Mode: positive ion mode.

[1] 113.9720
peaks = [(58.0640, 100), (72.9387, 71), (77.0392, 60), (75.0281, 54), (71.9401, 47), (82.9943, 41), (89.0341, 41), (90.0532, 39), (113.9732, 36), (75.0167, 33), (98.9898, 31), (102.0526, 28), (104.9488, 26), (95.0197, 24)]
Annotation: Reads as inorganic or metal-containing ion. A better scan would help confirm this. (p = 0.78). It comes off at 4.2 min.

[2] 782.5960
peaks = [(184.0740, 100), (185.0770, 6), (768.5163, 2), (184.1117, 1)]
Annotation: Tentative composition C45H83NO7P+. It comes off at 9.2 min.

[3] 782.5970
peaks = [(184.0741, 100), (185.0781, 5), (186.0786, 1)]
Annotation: Tentative composition C45H85NO7P+. (p = 0.85). It comes off at 8.7 min.

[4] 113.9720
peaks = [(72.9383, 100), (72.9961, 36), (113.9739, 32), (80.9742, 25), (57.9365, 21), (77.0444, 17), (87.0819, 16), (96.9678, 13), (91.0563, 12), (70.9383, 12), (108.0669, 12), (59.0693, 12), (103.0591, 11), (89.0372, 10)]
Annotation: Reads as inorganic or metal-containing ion. A better scan would help confirm this. (p = 0.78). It comes off at 1.8 min.

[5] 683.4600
peaks = [(184.0732, 100, "C5H15NO4P+"), (643.4192, 4), (185.0766, 3), (429.0854, 3)]
Annotation: A weak lead: PS 27:0, C33H64NO10P, [M+NH4]+. (p = 0.59). It comes off at 8.4 min.

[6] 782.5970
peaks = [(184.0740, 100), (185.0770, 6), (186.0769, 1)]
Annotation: Tentative composition C45H85NO7P+. (p = 0.85). It comes off at 8.8 min.

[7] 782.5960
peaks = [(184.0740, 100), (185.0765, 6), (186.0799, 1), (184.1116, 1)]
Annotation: Tentative composition C45H83NO7P+. It comes off at 9.3 min.

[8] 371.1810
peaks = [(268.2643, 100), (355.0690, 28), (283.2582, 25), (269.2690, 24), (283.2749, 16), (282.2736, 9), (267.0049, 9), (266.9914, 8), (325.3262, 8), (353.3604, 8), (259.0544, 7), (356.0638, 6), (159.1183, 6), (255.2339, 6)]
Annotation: Reads as siloxane background ion. A better scan would help confirm this. (p = 0.93). It comes off at 8.6 min.

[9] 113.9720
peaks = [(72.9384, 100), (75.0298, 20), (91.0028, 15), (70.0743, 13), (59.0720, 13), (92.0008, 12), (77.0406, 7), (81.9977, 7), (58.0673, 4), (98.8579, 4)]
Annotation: Reads as inorganic or metal-containing ion. A better scan would help confirm this. (p = 0.78). It comes off at 1.8 min.

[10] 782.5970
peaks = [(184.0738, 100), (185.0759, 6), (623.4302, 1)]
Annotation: Tentative composition C43H86NNaO7P+. Another ion of the same compound would help confirm this. (p = 0.75). It comes off at 8.4 min.

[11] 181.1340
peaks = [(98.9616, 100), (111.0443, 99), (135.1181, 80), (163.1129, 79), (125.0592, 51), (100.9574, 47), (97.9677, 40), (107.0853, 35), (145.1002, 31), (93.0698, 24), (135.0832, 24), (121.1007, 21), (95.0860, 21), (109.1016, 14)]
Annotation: Tentative composition C10H17N2O+. Another ion of the same compound would help confirm this. Much of the strong signal is not assigned to this ion. It comes off at 5.3 min.

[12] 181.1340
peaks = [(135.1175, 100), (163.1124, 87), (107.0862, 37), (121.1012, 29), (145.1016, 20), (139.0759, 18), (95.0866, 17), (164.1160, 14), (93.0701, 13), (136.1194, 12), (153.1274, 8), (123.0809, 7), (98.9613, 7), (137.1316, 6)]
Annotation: Tentative composition C10H17N2O+. Another ion of the same compound would help confirm this. It comes off at 5.2 min.

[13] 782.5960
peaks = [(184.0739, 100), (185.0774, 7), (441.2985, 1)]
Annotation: Tentative composition C45H83NO7P+. It comes off at 9.1 min.

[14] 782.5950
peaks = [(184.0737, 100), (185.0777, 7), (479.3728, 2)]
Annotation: Tentative composition C43H86NNaO7P+. Class: Glycerophospholipids. Another ion of the same compound would help confirm this. (p = 0.88). It comes off at 8.5 min.

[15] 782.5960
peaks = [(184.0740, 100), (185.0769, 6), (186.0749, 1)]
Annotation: Tentative composition C45H85NO7P+. (p = 0.85). It comes off at 9.0 min.

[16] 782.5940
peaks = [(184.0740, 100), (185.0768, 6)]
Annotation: Tentative composition C45H83NO7P+. The selected precursor is its M+2 isotope peak. (p = 0.55). It comes off at 8.6 min.

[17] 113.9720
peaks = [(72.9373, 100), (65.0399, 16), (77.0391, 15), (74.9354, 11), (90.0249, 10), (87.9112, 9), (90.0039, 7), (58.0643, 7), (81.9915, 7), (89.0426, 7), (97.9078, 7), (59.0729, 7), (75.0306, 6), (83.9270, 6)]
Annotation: Reads as inorganic or metal-containing ion. A better scan would help confirm this. (p = 0.78). It comes off at 1.9 min.

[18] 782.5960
peaks = [(184.0738, 100, "C5H15NO4P+"), (185.0773, 5), (186.0760, 2)]
Annotation: Tentative composition C45H85NO7P+. (p = 0.85). It comes off at 8.9 min.

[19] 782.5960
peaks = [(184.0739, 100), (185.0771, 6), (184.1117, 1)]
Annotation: Tentative composition C43H86NNaO7P+. Class: Glycerophospholipids. Another ion of the same compound would help confirm this. (p = 0.90). It comes off at 9.3 min.

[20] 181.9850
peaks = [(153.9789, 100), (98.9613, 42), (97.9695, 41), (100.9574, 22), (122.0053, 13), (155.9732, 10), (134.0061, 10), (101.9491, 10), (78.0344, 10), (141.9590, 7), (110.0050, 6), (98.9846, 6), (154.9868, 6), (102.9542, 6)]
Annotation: Reads as inorganic or metal-containing ion. (p = 0.80). It comes off at 5.0 min.

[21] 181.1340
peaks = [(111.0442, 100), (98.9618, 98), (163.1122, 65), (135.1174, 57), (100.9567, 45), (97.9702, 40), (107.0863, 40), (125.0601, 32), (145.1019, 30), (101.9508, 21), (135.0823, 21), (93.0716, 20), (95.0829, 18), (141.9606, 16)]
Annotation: Tentative composition C10H17N2O+. Another ion of the same compound would help confirm this. Much of the strong signal is not assigned to this ion. It comes off at 5.3 min.

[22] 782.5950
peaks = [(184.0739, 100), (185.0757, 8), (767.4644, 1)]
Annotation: Tentative composition C43H86NNaO7P+. Another ion of the same compound would help confirm this. (p = 0.76). It comes off at 8.4 min.

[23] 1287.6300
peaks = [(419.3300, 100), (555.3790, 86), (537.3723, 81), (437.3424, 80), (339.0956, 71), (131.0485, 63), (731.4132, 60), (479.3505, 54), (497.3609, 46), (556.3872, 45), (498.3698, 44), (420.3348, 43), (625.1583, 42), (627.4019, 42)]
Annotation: Tentative composition C63H99O27+. A better scan would help confirm this. It comes off at 6.0 min.

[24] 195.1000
peaks = [(138.0672, 100), (113.9643, 47), (72.9371, 14), (179.1079, 13), (139.0683, 10), (135.0448, 9, "C8H7O2+ (loss of C3H8O)"), (135.1171, 7), (133.1019, 6, "C10H13+ (loss of CH2O3)"), (110.0726, 5), (161.0954, 5), (71.9539, 4), (107.0861, 4), (114.9656, 3), (94.9655, 2)]
Annotation: Tentative composition C11H15O3+. A better scan would help confirm this. (p = 0.83). It comes off at 3.4 min.

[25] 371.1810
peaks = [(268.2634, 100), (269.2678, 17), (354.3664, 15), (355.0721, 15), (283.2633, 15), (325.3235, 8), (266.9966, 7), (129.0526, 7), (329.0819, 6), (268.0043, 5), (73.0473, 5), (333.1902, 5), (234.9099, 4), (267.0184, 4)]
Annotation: Reads as siloxane background ion. A better scan would help confirm this. (p = 0.93). It comes off at 8.5 min.

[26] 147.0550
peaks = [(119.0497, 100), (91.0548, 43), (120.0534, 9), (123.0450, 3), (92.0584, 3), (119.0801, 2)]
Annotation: Composition C8H7N2O+; not identified further. It comes off at 2.4 min.

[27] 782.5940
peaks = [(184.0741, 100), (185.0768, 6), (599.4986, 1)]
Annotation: Tentative composition C45H83NO7P+. The selected precursor is its M+2 isotope peak. (p = 0.53). It comes off at 8.6 min.

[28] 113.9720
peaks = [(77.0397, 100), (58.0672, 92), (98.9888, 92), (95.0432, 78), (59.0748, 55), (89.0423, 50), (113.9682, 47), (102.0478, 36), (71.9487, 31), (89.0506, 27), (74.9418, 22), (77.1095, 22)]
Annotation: Reads as inorganic or metal-containing ion. A better scan would help confirm this. (p = 0.78). It comes off at 4.2 min.

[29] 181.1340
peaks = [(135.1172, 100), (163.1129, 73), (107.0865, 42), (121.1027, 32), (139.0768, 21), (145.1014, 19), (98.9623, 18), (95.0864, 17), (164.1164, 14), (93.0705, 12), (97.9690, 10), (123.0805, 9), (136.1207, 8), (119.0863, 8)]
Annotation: Tentative composition C10H17N2O+. Another ion of the same compound would help confirm this. It comes off at 5.2 min.

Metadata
Source: Camellia sinensis
Material: green tea
Project: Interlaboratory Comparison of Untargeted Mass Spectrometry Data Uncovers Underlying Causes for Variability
